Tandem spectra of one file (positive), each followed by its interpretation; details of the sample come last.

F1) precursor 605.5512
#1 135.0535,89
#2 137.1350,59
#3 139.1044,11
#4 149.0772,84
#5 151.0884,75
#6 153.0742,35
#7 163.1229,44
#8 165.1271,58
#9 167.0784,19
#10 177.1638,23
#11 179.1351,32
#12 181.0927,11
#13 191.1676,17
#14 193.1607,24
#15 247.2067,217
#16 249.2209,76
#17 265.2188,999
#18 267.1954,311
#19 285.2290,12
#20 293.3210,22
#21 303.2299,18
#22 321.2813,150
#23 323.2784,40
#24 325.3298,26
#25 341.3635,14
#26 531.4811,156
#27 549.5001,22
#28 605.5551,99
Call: The ion is C39H73O4+. A better scan would help confirm this. Observed at 22.5 min.

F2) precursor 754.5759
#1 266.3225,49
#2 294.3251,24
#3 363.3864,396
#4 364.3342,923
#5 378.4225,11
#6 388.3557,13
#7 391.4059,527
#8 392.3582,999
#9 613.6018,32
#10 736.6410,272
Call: The ion is C43H81NO7P+. Class: Glycerophospholipids. A better scan would help confirm this. (p = 0.98). Observed at 22.7 min.

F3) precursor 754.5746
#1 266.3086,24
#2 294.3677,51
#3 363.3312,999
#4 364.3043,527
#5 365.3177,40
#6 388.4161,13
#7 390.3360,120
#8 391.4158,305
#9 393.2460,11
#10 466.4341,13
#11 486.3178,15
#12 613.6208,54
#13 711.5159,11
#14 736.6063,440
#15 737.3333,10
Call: Best ion formula, uncertain: C43H81NO7P+. A better scan would help confirm this. Much of the strong signal is not assigned to this ion. Observed at 22.6 min.

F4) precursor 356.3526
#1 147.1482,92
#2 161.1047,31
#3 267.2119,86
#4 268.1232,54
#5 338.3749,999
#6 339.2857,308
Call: The ion is C22H46NO2+. Much of the strong signal is not assigned to this ion. Observed at 22.4 min.

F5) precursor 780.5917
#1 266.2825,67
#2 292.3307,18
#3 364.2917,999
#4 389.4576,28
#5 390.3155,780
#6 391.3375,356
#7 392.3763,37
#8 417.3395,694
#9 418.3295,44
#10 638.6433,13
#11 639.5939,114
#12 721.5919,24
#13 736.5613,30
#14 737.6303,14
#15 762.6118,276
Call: Best ion formula, uncertain: C45H83NO7P+. A better scan would help confirm this. (p = 0.89). Observed at 22.7 min.
Fragment ions: 417.3395 = C30H43N+•; 391.3375 = C29H43+; 390.3155 = C28H40N+

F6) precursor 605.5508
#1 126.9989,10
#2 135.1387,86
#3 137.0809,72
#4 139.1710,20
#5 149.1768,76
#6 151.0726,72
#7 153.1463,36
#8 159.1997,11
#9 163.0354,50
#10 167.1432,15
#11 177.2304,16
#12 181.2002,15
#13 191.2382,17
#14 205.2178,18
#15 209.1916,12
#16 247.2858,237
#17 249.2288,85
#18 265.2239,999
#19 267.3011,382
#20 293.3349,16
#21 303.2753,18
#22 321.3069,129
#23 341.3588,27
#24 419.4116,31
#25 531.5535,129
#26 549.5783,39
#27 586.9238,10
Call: The ion is C39H73O4+. A better scan would help confirm this. Much of the strong signal is not assigned to this ion. Observed at 22.6 min.

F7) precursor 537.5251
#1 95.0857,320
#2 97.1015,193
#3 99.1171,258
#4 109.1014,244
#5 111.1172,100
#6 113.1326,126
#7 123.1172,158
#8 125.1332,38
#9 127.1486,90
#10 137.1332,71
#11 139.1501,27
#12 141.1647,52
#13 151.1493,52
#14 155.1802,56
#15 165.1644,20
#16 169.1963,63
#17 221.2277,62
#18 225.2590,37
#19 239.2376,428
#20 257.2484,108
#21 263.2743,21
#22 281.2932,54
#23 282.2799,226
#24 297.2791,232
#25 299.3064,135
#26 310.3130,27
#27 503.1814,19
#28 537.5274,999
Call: Candidate ion formulas, none certain: C35H69O3+ (69% of fragment height). Top candidate: [M+H]+ of C35H68O3. If C35H69O3+: peaks explained: 297.2791 C19H37O2+, 263.2743 C19H35+, 257.2484 C16H33O2+, 239.2376 C16H31O+, 169.1963 C12H25+, 165.1644 C12H21+, 155.1802 C11H23+, 151.1493 C11H19+, 141.1647 C10H21+, 137.1332 C10H17+, 127.1486 C9H19+, 125.1332 C9H17+, 123.1172 C9H15+, 113.1326 C8H17+, 111.1172 C8H15+, 109.1014 C8H13+, 99.1171 C7H15+, 97.1015 C7H13+, 95.0857 C7H11+. Observed at 22.7 min.

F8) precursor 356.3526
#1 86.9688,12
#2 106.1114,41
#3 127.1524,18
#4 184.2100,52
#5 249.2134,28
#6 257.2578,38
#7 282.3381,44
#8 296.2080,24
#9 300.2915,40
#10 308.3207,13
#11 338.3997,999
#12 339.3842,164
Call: The ion is C22H46NO2+. Much of the strong signal is not assigned to this ion. Observed at 22.6 min.

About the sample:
Source: Homo sapiens
Mass spectrometer: LTQ Orbitrap Velos
Material: cells
Treatment: viral protein N plasmid
Strain: HEK293T
Time: 48 h
Project: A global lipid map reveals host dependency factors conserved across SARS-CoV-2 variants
